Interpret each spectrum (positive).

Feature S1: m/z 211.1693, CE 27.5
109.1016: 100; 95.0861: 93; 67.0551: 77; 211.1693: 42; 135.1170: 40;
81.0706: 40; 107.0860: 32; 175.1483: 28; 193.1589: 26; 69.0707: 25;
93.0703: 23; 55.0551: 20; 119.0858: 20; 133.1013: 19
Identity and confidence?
Probably FA 13:1;O, C13H24O3, as [M+H-H2O]+.
Peak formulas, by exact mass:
m/z 211.1693 precursor
m/z 193.1589 C13H21O+ (H2O lost)
m/z 175.1483 C13H19+ (2 H2O lost)
m/z 135.1170 C10H15+ (C3H8O2 lost)
m/z 133.1013 C10H13+ (C3H10O2 lost)
m/z 109.1016 C8H13+
m/z 107.0860 C8H11+
m/z 95.0861 C7H11+
m/z 93.0703 C7H9+
m/z 81.0706 C6H9+
m/z 69.0707 C5H9+
m/z 67.0551 C5H7+
m/z 55.0551 C4H7+

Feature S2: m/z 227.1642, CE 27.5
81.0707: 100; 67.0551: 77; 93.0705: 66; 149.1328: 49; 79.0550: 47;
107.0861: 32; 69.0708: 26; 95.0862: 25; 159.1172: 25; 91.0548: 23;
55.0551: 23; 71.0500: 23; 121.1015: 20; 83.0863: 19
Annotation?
Likely formula C13H22O3 ([M+H]+, ion C13H23O3+). Likely class: Fatty Acyls.
Peak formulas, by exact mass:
m/z 159.1172 C12H15+ (CH8O3 lost)
m/z 149.1328 C11H17+ (C2H6O3 lost)
m/z 121.1015 C9H13+
m/z 107.0861 C8H11+
m/z 95.0862 C7H11+
m/z 93.0705 C7H9+
m/z 91.0548 C7H7+
m/z 83.0863 C6H11+
m/z 81.0707 C6H9+
m/z 79.0550 C6H7+
m/z 71.0500 C4H7O+
m/z 69.0708 C5H9+
m/z 67.0551 C5H7+
m/z 55.0551 C4H7+

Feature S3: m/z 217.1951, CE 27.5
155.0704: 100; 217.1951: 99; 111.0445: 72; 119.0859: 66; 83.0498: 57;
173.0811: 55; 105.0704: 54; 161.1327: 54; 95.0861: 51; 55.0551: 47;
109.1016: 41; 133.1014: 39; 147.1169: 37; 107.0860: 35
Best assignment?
Tentative composition C16H25+.
Peak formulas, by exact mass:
m/z 217.1951 precursor
m/z 161.1327 C12H17+ (C4H8 lost)
m/z 147.1169 C11H15+ (C5H10 lost)
m/z 133.1014 C10H13+ (C6H12 lost)
m/z 119.0859 C9H11+ (C7H14 lost)
m/z 109.1016 C8H13+
m/z 107.0860 C8H11+
m/z 105.0704 C8H9+
m/z 95.0861 C7H11+
m/z 55.0551 C4H7+

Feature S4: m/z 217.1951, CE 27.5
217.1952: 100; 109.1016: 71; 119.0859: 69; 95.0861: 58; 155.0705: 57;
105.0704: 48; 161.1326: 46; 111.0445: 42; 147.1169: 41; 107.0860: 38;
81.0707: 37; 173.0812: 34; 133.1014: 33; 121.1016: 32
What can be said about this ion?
Tentative composition C16H25+.
Peak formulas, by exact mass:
m/z 217.1952 precursor
m/z 161.1326 C12H17+ (C4H8 lost)
m/z 147.1169 C11H15+ (C5H10 lost)
m/z 133.1014 C10H13+ (C6H12 lost)
m/z 121.1016 C9H13+ (C7H12 lost)
m/z 119.0859 C9H11+ (C7H14 lost)
m/z 109.1016 C8H13+
m/z 107.0860 C8H11+
m/z 105.0704 C8H9+
m/z 95.0861 C7H11+
m/z 81.0707 C6H9+

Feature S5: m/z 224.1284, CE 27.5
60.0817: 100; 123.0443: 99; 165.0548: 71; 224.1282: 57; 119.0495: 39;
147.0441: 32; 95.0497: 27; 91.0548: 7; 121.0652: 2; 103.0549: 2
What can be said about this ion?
Likely tyrosine betaine, C[N+](C)(C)C(Cc1ccc(O)cc1)C(=O)O (C12H18NO3, [M]+). Likely class: Carboxylic acids and derivatives.
Peak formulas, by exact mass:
m/z 224.1282 precursor
m/z 165.0548 C9H9O3+ from *C(Cc1ccc(O)cc1)C(=O)O
m/z 147.0441 C9H7O2+ (C3H11NO lost)
m/z 123.0443 C7H7O2+
m/z 119.0495 C8H7O+
m/z 95.0497 C6H7O+ from *c1ccc(O)cc1
m/z 91.0548 C7H7+ benzyl/tropylium
m/z 60.0817 C3H10N+ protonated trimethylamine
Chance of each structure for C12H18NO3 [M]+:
tyrosine betaine, C[N+](C)(C)C(Cc1ccc(O)cc1)C(=O)O, p=0.75
other, p=0.25

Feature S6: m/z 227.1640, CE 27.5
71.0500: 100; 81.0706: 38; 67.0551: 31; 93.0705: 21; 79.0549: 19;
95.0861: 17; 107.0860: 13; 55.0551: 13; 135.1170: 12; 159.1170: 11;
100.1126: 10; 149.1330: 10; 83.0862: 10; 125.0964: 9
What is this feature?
A weak lead: FA 12:2;O methyl ester, C13H22O3, [M+H]+.
Peak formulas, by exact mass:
m/z 159.1170 C12H15+ (CH8O3 lost)
m/z 149.1330 C11H17+ (C2H6O3 lost)
m/z 135.1170 C10H15+ (C3H8O3 lost)
m/z 125.0964 C8H13O+
m/z 107.0860 C8H11+
m/z 95.0861 C7H11+
m/z 93.0705 C7H9+
m/z 83.0862 C6H11+
m/z 81.0706 C6H9+
m/z 79.0549 C6H7+
m/z 71.0500 C4H7O+
m/z 67.0551 C5H7+
m/z 55.0551 C4H7+

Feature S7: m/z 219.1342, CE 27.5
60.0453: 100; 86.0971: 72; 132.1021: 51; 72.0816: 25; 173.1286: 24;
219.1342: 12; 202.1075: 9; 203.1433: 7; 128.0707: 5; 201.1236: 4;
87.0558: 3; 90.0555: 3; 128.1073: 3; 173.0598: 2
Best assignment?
Likely formula C9H18N2O4 ([M+H]+, ion C9H19N2O4+).
Peak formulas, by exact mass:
m/z 219.1342 precursor
m/z 202.1075 C9H16NO4+ (NH3 lost)
m/z 201.1236 C9H17N2O3+ (H2O lost)
m/z 173.1286 C8H17N2O2+ (CH2O2 lost)
m/z 132.1021 C6H14NO2+ (C3H5NO2 lost)
m/z 128.0707 C6H10NO2+ (C3H9NO2 lost)
m/z 86.0971 C5H12N+
m/z 72.0816 C4H10N+
m/z 60.0453 C2H6NO+
Chance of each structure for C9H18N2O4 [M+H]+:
Serylleucine, CC(C)CC(NC(=O)C(N)CO)C(=O)O, p=0.30
Ser-Ile, CCC(C)C(NC(=O)C(N)CO)C(=O)O, p=0.13
other, p=0.57

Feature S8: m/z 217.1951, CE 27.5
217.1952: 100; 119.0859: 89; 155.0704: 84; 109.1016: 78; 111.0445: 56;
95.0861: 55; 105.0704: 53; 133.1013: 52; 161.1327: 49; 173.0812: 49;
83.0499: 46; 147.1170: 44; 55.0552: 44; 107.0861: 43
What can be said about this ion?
Tentative composition C16H25+.
Peak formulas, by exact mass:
m/z 217.1952 precursor
m/z 161.1327 C12H17+ (C4H8 lost)
m/z 147.1170 C11H15+ (C5H10 lost)
m/z 133.1013 C10H13+ (C6H12 lost)
m/z 119.0859 C9H11+ (C7H14 lost)
m/z 109.1016 C8H13+
m/z 107.0861 C8H11+
m/z 105.0704 C8H9+
m/z 95.0861 C7H11+
m/z 55.0552 C4H7+

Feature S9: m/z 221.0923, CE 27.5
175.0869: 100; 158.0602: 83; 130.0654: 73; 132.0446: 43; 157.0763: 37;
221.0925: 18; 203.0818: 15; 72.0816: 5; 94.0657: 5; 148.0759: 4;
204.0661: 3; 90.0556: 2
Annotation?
Tentatively Oxindolylalanine, NC(CC1C(=O)Nc2ccccc21)C(=O)O (C11H12N2O3, [M+H]+). Likely class: Indoles and derivatives.
Peak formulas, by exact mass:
m/z 221.0925 precursor
m/z 203.0818 C11H11N2O2+ (H2O lost)
m/z 175.0869 C10H11N2O+ (CH2O2 lost)
m/z 158.0602 C10H8NO+ (CH5NO2 lost)
m/z 157.0763 C10H9N2+ (CH2O2 + H2O lost)
m/z 132.0446 C8H6NO+ (C3H7NO2 lost)
m/z 130.0654 C9H8N+ (C2H5NO3 lost)
m/z 94.0657 C6H8N+
Chance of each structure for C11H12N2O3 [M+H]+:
Oxindolylalanine, NC(CC1C(=O)Nc2ccccc21)C(=O)O, p=0.63
O=C(O)C1CC2c3ccccc3NOC2N1, p=0.04
2-(3-amino-2-oxo-3,4-dihydro-1H-quinolin-4-yl)acetic acid, NC1C(=O)Nc2ccccc2C1CC(=O)O, p=0.04
O=C(O)C1CC2(O)c3ccccc3NC2N1, p=0.03
other, p=0.26

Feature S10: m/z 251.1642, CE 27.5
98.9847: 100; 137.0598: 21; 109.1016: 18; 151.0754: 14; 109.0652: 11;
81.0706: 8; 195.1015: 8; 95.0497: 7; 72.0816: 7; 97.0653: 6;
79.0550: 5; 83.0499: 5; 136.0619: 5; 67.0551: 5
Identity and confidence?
Likely formula C15H22O3 ([M+H]+, ion C15H23O3+). Some main peaks are unassigned, so the spectrum may be mixed.

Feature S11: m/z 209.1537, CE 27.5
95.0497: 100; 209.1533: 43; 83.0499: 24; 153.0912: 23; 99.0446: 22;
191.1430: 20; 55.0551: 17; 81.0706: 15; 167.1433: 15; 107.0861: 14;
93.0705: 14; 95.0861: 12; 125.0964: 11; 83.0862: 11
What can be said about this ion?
Likely formula C13H20O2 ([M+H]+, ion C13H21O2+).
Peak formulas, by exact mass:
m/z 209.1533 precursor
m/z 191.1430 C13H19O+ (H2O lost)
m/z 167.1433 C11H19O+ (C2H2O lost)
m/z 153.0912 C9H13O2+ (C4H8 lost)
m/z 125.0964 C8H13O+ (C5H8O lost)
m/z 107.0861 C8H11+
m/z 99.0446 C5H7O2+
m/z 95.0861 C7H11+
m/z 95.0497 C6H7O+
m/z 93.0705 C7H9+
m/z 83.0862 C6H11+
m/z 83.0499 C5H7O+
m/z 81.0706 C6H9+
m/z 55.0551 C4H7+

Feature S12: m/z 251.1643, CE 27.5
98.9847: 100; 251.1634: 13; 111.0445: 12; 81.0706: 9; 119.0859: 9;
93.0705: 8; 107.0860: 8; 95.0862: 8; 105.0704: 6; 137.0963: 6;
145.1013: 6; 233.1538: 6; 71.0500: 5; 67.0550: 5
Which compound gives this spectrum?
Composition C15H23O3+; not identified further. Some main peaks are unassigned, so the spectrum may be mixed.

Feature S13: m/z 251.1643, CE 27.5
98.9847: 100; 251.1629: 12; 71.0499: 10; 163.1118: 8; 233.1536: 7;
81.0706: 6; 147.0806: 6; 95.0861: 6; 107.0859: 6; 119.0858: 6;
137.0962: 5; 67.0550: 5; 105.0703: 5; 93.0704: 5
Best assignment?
Likely formula C15H22O3 ([M+H]+, ion C15H23O3+). Some main peaks are unassigned, so the spectrum may be mixed.

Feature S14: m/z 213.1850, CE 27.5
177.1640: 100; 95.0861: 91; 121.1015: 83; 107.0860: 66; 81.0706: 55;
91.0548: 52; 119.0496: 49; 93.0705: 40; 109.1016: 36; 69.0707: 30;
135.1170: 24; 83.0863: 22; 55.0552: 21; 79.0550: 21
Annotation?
Likely formula C13H24O2 ([M+H]+, ion C13H25O2+).
Peak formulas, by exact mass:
m/z 177.1640 C13H21+ (2 H2O lost)
m/z 135.1170 C10H15+ (C3H10O2 lost)
m/z 109.1016 C8H13+
m/z 107.0860 C8H11+
m/z 95.0861 C7H11+
m/z 93.0705 C7H9+
m/z 91.0548 C7H7+
m/z 83.0863 C6H11+
m/z 81.0706 C6H9+
m/z 79.0550 C6H7+
m/z 69.0707 C5H9+
m/z 55.0552 C4H7+

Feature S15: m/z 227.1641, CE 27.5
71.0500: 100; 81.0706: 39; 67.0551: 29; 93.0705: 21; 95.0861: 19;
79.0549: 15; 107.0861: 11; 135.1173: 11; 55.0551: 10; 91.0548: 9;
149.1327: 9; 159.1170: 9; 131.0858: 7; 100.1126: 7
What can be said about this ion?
A weak lead: FA 12:2;O methyl ester, C13H22O3, [M+H]+.
Peak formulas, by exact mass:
m/z 159.1170 C12H15+ (CH8O3 lost)
m/z 149.1327 C11H17+ (C2H6O3 lost)
m/z 135.1173 C10H15+ (C3H8O3 lost)
m/z 131.0858 C10H11+ (C3H12O3 lost)
m/z 107.0861 C8H11+
m/z 95.0861 C7H11+
m/z 93.0705 C7H9+
m/z 91.0548 C7H7+
m/z 81.0706 C6H9+
m/z 79.0549 C6H7+
m/z 71.0500 C4H7O+
m/z 67.0551 C5H7+
m/z 55.0551 C4H7+

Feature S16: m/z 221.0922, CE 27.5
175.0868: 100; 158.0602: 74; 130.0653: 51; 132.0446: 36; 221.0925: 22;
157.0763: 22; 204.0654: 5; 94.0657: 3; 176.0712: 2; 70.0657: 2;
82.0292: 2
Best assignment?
Tentatively Oxindolylalanine, NC(CC1C(=O)Nc2ccccc21)C(=O)O (C11H12N2O3, [M+H]+). Likely class: Indoles and derivatives.
Peak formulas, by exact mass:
m/z 221.0925 precursor
m/z 204.0654 C11H10NO3+ (NH3 lost)
m/z 175.0868 C10H11N2O+ (CH2O2 lost)
m/z 158.0602 C10H8NO+ (CH5NO2 lost)
m/z 157.0763 C10H9N2+ (CH2O2 + H2O lost)
m/z 132.0446 C8H6NO+ (C3H7NO2 lost)
m/z 130.0653 C9H8N+ (C2H5NO3 lost)
Chance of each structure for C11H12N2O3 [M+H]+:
Oxindolylalanine, NC(CC1C(=O)Nc2ccccc21)C(=O)O, p=0.64
O=C(O)C1CC2c3ccccc3NOC2N1, p=0.04
2-(3-amino-2-oxo-3,4-dihydro-1H-quinolin-4-yl)acetic acid, NC1C(=O)Nc2ccccc2C1CC(=O)O, p=0.04
O=C(O)C1CC2(O)c3ccccc3NC2N1, p=0.03
other, p=0.25

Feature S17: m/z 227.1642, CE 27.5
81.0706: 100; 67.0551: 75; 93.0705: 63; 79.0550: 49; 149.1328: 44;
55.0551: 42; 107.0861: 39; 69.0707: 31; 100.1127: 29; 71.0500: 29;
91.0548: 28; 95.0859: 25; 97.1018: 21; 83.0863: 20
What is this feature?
Likely formula C13H22O3 ([M+H]+, ion C13H23O3+). Likely class: Fatty Acyls.
Peak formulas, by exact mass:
m/z 149.1328 C11H17+ (C2H6O3 lost)
m/z 107.0861 C8H11+
m/z 97.1018 C7H13+
m/z 95.0859 C7H11+
m/z 93.0705 C7H9+
m/z 91.0548 C7H7+
m/z 83.0863 C6H11+
m/z 81.0706 C6H9+
m/z 79.0550 C6H7+
m/z 71.0500 C4H7O+
m/z 69.0707 C5H9+
m/z 67.0551 C5H7+
m/z 55.0551 C4H7+

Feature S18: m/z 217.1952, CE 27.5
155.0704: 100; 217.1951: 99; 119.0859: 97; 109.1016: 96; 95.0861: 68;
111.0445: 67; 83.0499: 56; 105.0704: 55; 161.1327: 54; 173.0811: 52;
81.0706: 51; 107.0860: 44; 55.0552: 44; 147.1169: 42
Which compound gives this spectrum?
Tentative composition C16H25+.
Peak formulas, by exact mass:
m/z 217.1951 precursor
m/z 161.1327 C12H17+ (C4H8 lost)
m/z 147.1169 C11H15+ (C5H10 lost)
m/z 119.0859 C9H11+ (C7H14 lost)
m/z 109.1016 C8H13+
m/z 107.0860 C8H11+
m/z 105.0704 C8H9+
m/z 95.0861 C7H11+
m/z 81.0706 C6H9+
m/z 55.0552 C4H7+

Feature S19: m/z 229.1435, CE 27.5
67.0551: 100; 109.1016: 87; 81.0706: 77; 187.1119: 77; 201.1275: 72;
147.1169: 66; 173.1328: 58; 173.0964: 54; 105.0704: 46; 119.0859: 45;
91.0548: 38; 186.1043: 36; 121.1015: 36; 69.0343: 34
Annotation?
Probably FA 12:2;O2, C12H20O4, as [M+H]+.
Peak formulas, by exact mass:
m/z 147.1169 C11H15+ (CH6O4 lost)
m/z 121.1015 C9H13+
m/z 119.0859 C9H11+
m/z 109.1016 C8H13+
m/z 105.0704 C8H9+
m/z 91.0548 C7H7+
m/z 81.0706 C6H9+
m/z 69.0343 C4H5O+
m/z 67.0551 C5H7+

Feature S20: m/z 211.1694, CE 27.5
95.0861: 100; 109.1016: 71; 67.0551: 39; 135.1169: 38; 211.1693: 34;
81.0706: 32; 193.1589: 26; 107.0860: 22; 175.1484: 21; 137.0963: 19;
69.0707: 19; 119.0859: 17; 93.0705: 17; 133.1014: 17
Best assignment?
Probably FA 13:1;O, C13H24O3, as [M+H-H2O]+.
Peak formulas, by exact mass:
m/z 211.1693 precursor
m/z 193.1589 C13H21O+ (H2O lost)
m/z 175.1484 C13H19+ (2 H2O lost)
m/z 137.0963 C9H13O+ (C4H10O lost)
m/z 135.1169 C10H15+ (C3H8O2 lost)
m/z 133.1014 C10H13+ (C3H10O2 lost)
m/z 109.1016 C8H13+
m/z 107.0860 C8H11+
m/z 95.0861 C7H11+
m/z 93.0705 C7H9+
m/z 81.0706 C6H9+
m/z 69.0707 C5H9+
m/z 67.0551 C5H7+

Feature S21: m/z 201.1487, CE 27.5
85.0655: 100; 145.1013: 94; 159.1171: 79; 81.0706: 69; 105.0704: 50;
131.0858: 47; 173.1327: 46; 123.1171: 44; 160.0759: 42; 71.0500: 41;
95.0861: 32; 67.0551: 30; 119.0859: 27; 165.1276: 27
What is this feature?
Likely formula C11H20O3 ([M+H]+, ion C11H21O3+).
Peak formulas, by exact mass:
m/z 165.1276 C11H17O+ (2 H2O lost)
m/z 131.0858 C10H11+ (CH10O3 lost)
m/z 123.1171 C9H15+ (C2H6O3 lost)
m/z 119.0859 C9H11+ (C2H10O3 lost)
m/z 105.0704 C8H9+ (C3H12O3 lost)
m/z 95.0861 C7H11+
m/z 85.0655 C5H9O+
m/z 81.0706 C6H9+
m/z 71.0500 C4H7O+
m/z 67.0551 C5H7+

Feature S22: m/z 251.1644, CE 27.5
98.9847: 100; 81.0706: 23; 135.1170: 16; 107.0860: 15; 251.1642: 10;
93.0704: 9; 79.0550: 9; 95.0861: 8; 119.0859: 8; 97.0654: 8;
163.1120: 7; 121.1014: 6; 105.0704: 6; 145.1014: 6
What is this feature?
Composition C15H23O3+; not identified further. Some main peaks are unassigned, so the spectrum may be mixed.

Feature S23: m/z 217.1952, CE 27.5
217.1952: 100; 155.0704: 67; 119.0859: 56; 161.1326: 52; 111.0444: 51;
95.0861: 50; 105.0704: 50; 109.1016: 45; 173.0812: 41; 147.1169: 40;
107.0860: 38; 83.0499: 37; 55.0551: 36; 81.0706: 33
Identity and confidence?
Tentative composition C16H25+.
Peak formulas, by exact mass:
m/z 217.1952 precursor
m/z 161.1326 C12H17+ (C4H8 lost)
m/z 147.1169 C11H15+ (C5H10 lost)
m/z 119.0859 C9H11+ (C7H14 lost)
m/z 109.1016 C8H13+
m/z 107.0860 C8H11+
m/z 105.0704 C8H9+
m/z 95.0861 C7H11+
m/z 81.0706 C6H9+
m/z 55.0551 C4H7+

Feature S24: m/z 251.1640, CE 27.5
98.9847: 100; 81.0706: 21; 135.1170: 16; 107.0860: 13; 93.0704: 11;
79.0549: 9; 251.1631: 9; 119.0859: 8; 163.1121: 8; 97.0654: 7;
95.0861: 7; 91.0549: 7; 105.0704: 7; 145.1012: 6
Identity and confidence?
Composition C15H23O3+; not identified further. Some main peaks are unassigned, so the spectrum may be mixed.

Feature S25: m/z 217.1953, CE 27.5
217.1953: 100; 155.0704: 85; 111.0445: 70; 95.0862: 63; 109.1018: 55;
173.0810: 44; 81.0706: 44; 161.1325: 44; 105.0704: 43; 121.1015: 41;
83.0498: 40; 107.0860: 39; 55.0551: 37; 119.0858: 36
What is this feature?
Tentative composition C16H25+.
Peak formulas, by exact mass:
m/z 217.1953 precursor
m/z 161.1325 C12H17+ (C4H8 lost)
m/z 121.1015 C9H13+ (C7H12 lost)
m/z 119.0858 C9H11+ (C7H14 lost)
m/z 109.1018 C8H13+
m/z 107.0860 C8H11+
m/z 105.0704 C8H9+
m/z 95.0862 C7H11+
m/z 81.0706 C6H9+
m/z 55.0551 C4H7+

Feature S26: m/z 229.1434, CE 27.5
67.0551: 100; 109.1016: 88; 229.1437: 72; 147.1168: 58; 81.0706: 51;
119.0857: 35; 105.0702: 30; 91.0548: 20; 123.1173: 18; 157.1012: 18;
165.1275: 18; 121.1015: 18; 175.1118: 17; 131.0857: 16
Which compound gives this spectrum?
Probably FA 12:2;O2, C12H20O4, as [M+H]+.
Peak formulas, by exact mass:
m/z 229.1437 precursor
m/z 175.1118 C12H15O+ (3 H2O lost)
m/z 165.1275 C11H17O+ (CH2O2 + H2O lost)
m/z 157.1012 C12H13+ (H8O4 lost)
m/z 147.1168 C11H15+ (CH6O4 lost)
m/z 131.0857 C10H11+ (C2H10O4 lost)
m/z 123.1173 C9H15+
m/z 121.1015 C9H13+
m/z 119.0857 C9H11+
m/z 109.1016 C8H13+
m/z 105.0702 C8H9+
m/z 91.0548 C7H7+
m/z 81.0706 C6H9+
m/z 67.0551 C5H7+

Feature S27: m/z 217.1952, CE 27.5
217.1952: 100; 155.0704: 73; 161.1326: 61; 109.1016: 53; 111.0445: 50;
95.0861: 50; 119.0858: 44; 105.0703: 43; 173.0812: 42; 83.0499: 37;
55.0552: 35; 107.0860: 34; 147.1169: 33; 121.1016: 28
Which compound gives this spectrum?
Tentative composition C16H25+.
Peak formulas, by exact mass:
m/z 217.1952 precursor
m/z 161.1326 C12H17+ (C4H8 lost)
m/z 147.1169 C11H15+ (C5H10 lost)
m/z 121.1016 C9H13+ (C7H12 lost)
m/z 119.0858 C9H11+ (C7H14 lost)
m/z 109.1016 C8H13+
m/z 107.0860 C8H11+
m/z 105.0703 C8H9+
m/z 95.0861 C7H11+
m/z 55.0552 C4H7+

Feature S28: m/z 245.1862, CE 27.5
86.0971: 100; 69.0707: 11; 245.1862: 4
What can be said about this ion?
[M+H]+ of C12H24N2O3; a weak lead is H-Leu-Ile-OH, CCC(C)C(NC(=O)C(N)CC(C)C)C(=O)O or something close to it. Likely class: Carboxylic acids and derivatives.
Peak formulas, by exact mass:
m/z 245.1862 precursor
m/z 86.0971 C5H12N+
m/z 69.0707 C5H9+
Chance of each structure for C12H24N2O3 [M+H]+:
Isoleucylisoleucine, CCC(C)C(N)C(=O)NC(C(=O)O)C(C)CC, p=0.06
Leucylleucine, CC(C)CC(N)C(=O)NC(CC(C)C)C(=O)O, p=0.05
H-Leu-Ile-OH, CCC(C)C(NC(=O)C(N)CC(C)C)C(=O)O, p=0.05
H-Ile-Leu-OH, CCC(C)C(N)C(=O)NC(CC(C)C)C(=O)O, p=0.04
other, p=0.80

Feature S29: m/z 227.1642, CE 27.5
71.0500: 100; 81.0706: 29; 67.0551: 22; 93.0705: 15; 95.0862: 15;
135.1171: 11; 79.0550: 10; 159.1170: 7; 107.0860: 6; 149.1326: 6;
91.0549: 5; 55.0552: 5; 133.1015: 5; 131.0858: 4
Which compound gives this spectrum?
A weak lead: FA 12:2;O methyl ester, C13H22O3, [M+H]+.
Peak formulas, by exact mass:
m/z 159.1170 C12H15+ (CH8O3 lost)
m/z 149.1326 C11H17+ (C2H6O3 lost)
m/z 135.1171 C10H15+ (C3H8O3 lost)
m/z 133.1015 C10H13+ (C3H10O3 lost)
m/z 131.0858 C10H11+ (C3H12O3 lost)
m/z 107.0860 C8H11+
m/z 95.0862 C7H11+
m/z 93.0705 C7H9+
m/z 91.0549 C7H7+
m/z 81.0706 C6H9+
m/z 79.0550 C6H7+
m/z 71.0500 C4H7O+
m/z 67.0551 C5H7+
m/z 55.0552 C4H7+

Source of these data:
Study organism: Pterocarpus macrocarpus
Instrument: Q Exactive
Title: Reference metabolome of Pterocarpus macrocarpus, several tissues, redundant spectra removed
